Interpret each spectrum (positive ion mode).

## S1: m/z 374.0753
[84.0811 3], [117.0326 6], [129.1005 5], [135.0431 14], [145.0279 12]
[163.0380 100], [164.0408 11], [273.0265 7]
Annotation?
Unassigned. RT = 2.1 min

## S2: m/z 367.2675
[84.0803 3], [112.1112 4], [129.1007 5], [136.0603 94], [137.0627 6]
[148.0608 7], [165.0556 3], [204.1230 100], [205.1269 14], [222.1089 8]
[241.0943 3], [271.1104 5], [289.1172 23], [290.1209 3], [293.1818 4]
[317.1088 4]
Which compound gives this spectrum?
Best ion formula, uncertain: C19H35N4O3+. A better scan would help confirm this. RT = 2.4 min

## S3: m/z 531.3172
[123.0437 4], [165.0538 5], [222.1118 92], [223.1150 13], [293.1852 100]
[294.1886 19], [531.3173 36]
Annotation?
Likely Kukoamine A, O=C(CCc1ccc(O)c(O)c1)NCCCNCCCCNCCCNC(=O)CCc1ccc(O)c(O)c1 (C28H42N4O6, [M+H]+). Likely class: Phenols. Confidence 0.80. RT = 1.5 min.
Peak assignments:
  m/z 123.0437 C7H7O2+ (*Cc1ccc(O)c(O)c1)
  m/z 165.0538 C9H9O3+ (*C(=O)CCc1ccc(O)c(O)c1)
  m/z 222.1118 C12H16NO3+ (*CCCNC(=O)CCc1ccc(O)c(O)c1)
  m/z 293.1852 C16H25N2O3+ (*CCCCNCCCNC(=O)CCc1ccc(O)c(O)c1)
  m/z 531.3173 C28H43N4O6+ (precursor)
Chance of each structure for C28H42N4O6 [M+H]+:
  80% Kukoamine A, O=C(CCc1ccc(O)c(O)c1)NCCCNCCCCNCCCNC(=O)CCc1ccc(O)c(O)c1
  14% Kukoamine B, NCCCN(CCCCNCCCNC(=O)CCc1ccc(O)c(O)c1)C(=O)CCc1ccc(O)c(O)c1
  6% something else

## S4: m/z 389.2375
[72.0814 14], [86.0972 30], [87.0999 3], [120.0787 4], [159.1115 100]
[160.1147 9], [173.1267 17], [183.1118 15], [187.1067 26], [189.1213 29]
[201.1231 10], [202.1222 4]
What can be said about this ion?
C17H33N4O6+; most likely C17H32N4O6 as [M+H]+. No structure assigned. Likely class: Polypeptides. Confidence 0.82. RT = 2.2 min.
Peak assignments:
  m/z 72.0814 C4H10N+
  m/z 86.0972 C5H12N+
  m/z 159.1115 C7H15N2O2+
  m/z 173.1267 C8H17N2O2+
  m/z 183.1118 C9H15N2O2+
  m/z 187.1067 C8H15N2O3+
  m/z 189.1213 C8H17N2O3+
  m/z 201.1231 C9H17N2O3+
  m/z 202.1222 C13H16NO+
Chance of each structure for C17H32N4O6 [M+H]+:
  10% CCC(C)C(NC(=O)C(N)CO)C(=O)NC(C(=O)NC(C)C(=O)O)C(C)C
  5% CC(C)CC(N)C(=O)NC(CO)C(=O)NC(C(=O)NC(C)C(=O)O)C(C)C (in silico)
  3% CCC(C)C(N)C(=O)NC(CO)C(=O)NC(C(=O)NC(C)C(=O)O)C(C)C (in silico)
  82% something else

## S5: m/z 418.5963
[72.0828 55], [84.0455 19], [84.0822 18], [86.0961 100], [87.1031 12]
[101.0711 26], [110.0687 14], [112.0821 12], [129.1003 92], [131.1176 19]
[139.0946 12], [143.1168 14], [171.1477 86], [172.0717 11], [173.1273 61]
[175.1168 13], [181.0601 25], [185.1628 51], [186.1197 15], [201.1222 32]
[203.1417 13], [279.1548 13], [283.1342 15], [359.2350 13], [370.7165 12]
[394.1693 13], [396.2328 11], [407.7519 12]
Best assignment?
By mass alone: 101.0711 C4H9N2O+, 86.0961 C5H12N+, 84.0455 C4H6NO+. RT = 2.4 min

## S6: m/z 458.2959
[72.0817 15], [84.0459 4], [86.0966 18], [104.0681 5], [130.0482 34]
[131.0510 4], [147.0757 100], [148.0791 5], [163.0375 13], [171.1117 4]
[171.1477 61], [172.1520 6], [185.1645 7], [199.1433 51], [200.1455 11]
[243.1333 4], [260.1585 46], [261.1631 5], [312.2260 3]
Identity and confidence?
[M+H]+ of C21H39N5O6; a weak lead is CCC(C)C(NC(=O)C(NC(=O)C(N)C(C)C)C(C)C)C(=O)NC(CCC(N)=O)C(=O)O or something close to it. Confidence 0.52. RT = 2.2 min.
Peak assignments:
  m/z 72.0817 C4H10N+
  m/z 86.0966 C5H12N+
  m/z 147.0757 C5H11N2O3+
  m/z 163.0375 C9H7O3+
  m/z 171.1117 C8H15N2O2+
  m/z 171.1477 C9H19N2O+
  m/z 185.1645 C10H21N2O+
  m/z 199.1433 C10H19N2O2+
  m/z 243.1333 C11H19N2O4+
  m/z 260.1585 C11H22N3O4+
Chance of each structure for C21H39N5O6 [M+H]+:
  30% CCC(C)C(NC(=O)C(NC(=O)C(N)C(C)C)C(C)C)C(=O)NC(CCC(N)=O)C(=O)O
  11% CC(C)CC(NC(=O)C(NC(=O)C(N)C(C)C)C(C)C)C(=O)NC(CCC(N)=O)C(=O)O (in silico)
  59% something else

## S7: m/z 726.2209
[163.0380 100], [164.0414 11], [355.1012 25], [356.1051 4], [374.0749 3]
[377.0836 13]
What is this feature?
[2M+NH4]+ of C16H18O9; a weak lead is Chlorogenic Acid, O=C(C=Cc1ccc(O)c(O)c1)OC1CC(O)(C(=O)O)CC(O)C1O or something close to it. This ion alone may not settle the call. Confidence 0.66. RT = 2.1 min.
Peak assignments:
  m/z 163.0380 C9H7O3+
  m/z 355.1012 C16H19O9+
  m/z 377.0836 C18H17O9+

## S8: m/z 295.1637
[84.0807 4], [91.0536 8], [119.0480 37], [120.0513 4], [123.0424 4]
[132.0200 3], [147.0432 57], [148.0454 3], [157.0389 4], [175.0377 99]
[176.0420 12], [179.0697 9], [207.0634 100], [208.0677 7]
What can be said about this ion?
Likely Sinapoylputrescine, COc1cc(C=CC(=O)NCCCCN)cc(OC)c1O (C15H22N2O4, [M+H]+). Confidence 0.77. RT = 2.4 min.
Peak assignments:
  m/z 91.0536 C7H7+ benzyl/tropylium
  m/z 119.0480 C8H7O+
  m/z 123.0424 C7H7O2+
  m/z 147.0432 C9H7O2+ coumaroyl acylium
  m/z 157.0389 C9H5N2O+
  m/z 179.0697 C10H11O3+ (*C=Cc1cc(OC)c(O)c(OC)c1)
  m/z 207.0634 C11H11O4+ (*C(=O)C=Cc1cc(OC)c(O)c(OC)c1)
Chance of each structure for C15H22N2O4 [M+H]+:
  77% Sinapoylputrescine, COc1cc(C=CC(=O)NCCCCN)cc(OC)c1O
  23% something else

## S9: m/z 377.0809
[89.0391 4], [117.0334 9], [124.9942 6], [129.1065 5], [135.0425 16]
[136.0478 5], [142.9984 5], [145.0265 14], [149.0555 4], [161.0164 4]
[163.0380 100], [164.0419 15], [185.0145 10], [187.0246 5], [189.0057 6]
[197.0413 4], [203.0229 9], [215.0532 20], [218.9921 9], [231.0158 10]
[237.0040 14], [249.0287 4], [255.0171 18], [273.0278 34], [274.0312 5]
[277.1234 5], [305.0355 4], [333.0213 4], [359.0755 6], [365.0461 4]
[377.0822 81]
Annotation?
[M+Na]+ of C16H18O9; best candidate, uncertain: Chlorogenic Acid, O=C(C=Cc1ccc(O)c(O)c1)OC1CC(O)(C(=O)O)CC(O)C1O. Confidence 0.54. RT = 2.0 min.
Peak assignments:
  m/z 89.0391 C7H5+
  m/z 117.0334 C8H5O+
  m/z 142.9984 C5H3O5+
  m/z 149.0555 C7H10NaO2+
  m/z 163.0380 C9H7O3+
  m/z 187.0246 C7H7O6+
  m/z 333.0213 C13H10NaO9+ (C3H8 lost)
  m/z 359.0755 C16H16NaO8+ (H2O lost)
  m/z 377.0822 C16H18NaO9+ (precursor)
Chance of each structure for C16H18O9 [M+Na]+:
  54% Chlorogenic Acid, O=C(C=Cc1ccc(O)c(O)c1)OC1CC(O)(C(=O)O)CC(O)C1O
  13% Cryptochlorogenic acid, O=C(C=Cc1ccc(O)c(O)c1)OC1C(O)CC(O)(C(=O)O)CC1O
  5% 1-Caffeoylquinic acid, O=C(C=Cc1ccc(O)c(O)c1)OC1(C(=O)O)CC(O)C(O)C(O)C1
  28% something else

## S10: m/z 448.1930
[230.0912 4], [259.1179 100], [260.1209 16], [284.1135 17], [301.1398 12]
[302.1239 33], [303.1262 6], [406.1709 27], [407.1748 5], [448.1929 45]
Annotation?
[M+H]+ of C19H25N7O6; best candidate, uncertain: NC1=NC2NCC(CNc3ccc(C(=O)NC(CCC(=O)O)C(=O)O)cc3)NC2C(=O)N1. Likely class: Carboxylic acids and derivatives. Confidence 0.58. RT = 1.9 min.
Peak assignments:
  m/z 302.1239 C14H16N5O3+
  m/z 406.1709 C18H24N5O6+ (CH2N2 lost)
  m/z 448.1929 C19H26N7O6+ (precursor)
Chance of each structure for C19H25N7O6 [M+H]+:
  58% NC1=NC2NCC(CNc3ccc(C(=O)NC(CCC(=O)O)C(=O)O)cc3)NC2C(=O)N1
  42% something else

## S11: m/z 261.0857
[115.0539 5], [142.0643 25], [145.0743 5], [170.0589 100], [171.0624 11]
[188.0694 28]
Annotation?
[M+H]+ of C13H12N2O4; best candidate, uncertain: O=C(O)C1Cc2c([nH]c3ccccc23)C(C(=O)O)N1. Confidence 0.59. RT = 1.8 min.
Peak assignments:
  m/z 115.0539 C9H7+
  m/z 142.0643 C10H8N+
  m/z 145.0743 C9H9N2+
  m/z 170.0589 C11H8NO+ (C2H5NO3 lost)
  m/z 188.0694 C11H10NO2+ (C2H3NO2 lost)
Chance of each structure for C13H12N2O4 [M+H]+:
  59% O=C(O)C1Cc2c([nH]c3ccccc23)C(C(=O)O)N1
  41% something else

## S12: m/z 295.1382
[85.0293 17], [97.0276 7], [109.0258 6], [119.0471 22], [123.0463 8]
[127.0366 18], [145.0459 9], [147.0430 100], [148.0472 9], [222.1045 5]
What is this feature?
Best ion formula, uncertain: C12H23O8+. This ion alone may not settle the call. Confidence 0.72. RT = 1.6 min.
Peak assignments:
  m/z 85.0293 C4H5O2+
  m/z 97.0276 C5H5O2+
  m/z 147.0430 C9H7O2+

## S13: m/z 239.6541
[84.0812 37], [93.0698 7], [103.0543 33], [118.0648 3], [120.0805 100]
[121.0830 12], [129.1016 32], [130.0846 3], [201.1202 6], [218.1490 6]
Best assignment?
No annotation. RT = 1.8 min

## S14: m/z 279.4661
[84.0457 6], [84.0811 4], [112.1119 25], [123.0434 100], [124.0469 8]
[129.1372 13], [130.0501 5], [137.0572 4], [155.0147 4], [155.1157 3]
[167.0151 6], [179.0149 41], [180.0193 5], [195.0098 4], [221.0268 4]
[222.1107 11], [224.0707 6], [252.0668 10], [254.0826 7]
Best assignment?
Unassigned. RT = 2.0 min

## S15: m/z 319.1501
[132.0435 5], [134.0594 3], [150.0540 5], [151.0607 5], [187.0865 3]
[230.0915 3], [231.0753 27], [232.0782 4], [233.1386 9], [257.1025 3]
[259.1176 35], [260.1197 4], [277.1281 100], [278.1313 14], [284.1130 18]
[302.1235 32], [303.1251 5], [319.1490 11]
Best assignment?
Best ion formula, uncertain: C14H19N6O3+. A better scan would help confirm this. Confidence 0.75. RT = 2.0 min.
Peak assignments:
  m/z 132.0435 C8H6NO+
  m/z 150.0540 C8H8NO2+
  m/z 151.0607 C6H7N4O+
  m/z 231.0753 C12H11N2O3+ (C2H8N4 lost)
  m/z 233.1386 C12H17N4O+ (C2H2N2O2 lost)
  m/z 259.1176 C13H15N4O2+ (CH4N2O lost)
  m/z 277.1281 C13H17N4O3+ (CH2N2 lost)
  m/z 284.1130 C14H14N5O2+ (H2O + NH3 lost)
  m/z 302.1235 C14H16N5O3+ (NH3 lost)
  m/z 319.1490 C14H19N6O3+ (precursor)

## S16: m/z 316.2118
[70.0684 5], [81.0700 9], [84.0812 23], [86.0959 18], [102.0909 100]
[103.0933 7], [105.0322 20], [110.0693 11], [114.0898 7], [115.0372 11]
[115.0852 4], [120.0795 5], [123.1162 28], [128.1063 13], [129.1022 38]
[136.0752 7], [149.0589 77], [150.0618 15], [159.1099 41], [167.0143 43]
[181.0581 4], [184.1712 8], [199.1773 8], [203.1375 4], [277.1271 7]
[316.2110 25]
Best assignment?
C16H30NO5+; most likely C16H29NO5 as [M+H]+. No structure assigned. A better scan would help confirm this. Confidence 0.85. RT = 2.3 min.
Peak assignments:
  m/z 81.0700 C6H9+
  m/z 84.0812 C5H10N+
  m/z 86.0959 C5H12N+
  m/z 102.0909 C5H12NO+
  m/z 105.0322 C7H5O+
  m/z 114.0898 C6H12NO+
  m/z 115.0372 C5H7O3+
  m/z 123.1162 C9H15+
  m/z 128.1063 C7H14NO+
  m/z 136.0752 C8H10NO+
  m/z 149.0589 C9H9O2+
  m/z 316.2110 C16H30NO5+ (precursor)
Chance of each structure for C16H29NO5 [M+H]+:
  9% COC(=O)CCC(=O)OCCN1C(C)(C)CC(O)CC1(C)C
  3% CC1(C)CC(OC(=O)CCCC(=O)O)CC(C)(C)N1CCO (in silico)
  88% something else

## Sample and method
Sample origin: Solanum tuberosum
MS platform: maXis
Preparation in this study: C18 reversed-phase UHPLC on a Bruker maXis Impact, positive polarity, LC-MS and LC-MS/MS.
Sample: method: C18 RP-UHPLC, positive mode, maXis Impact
Dataset: Food potato 2018
Tags: Food, potato
MassIVE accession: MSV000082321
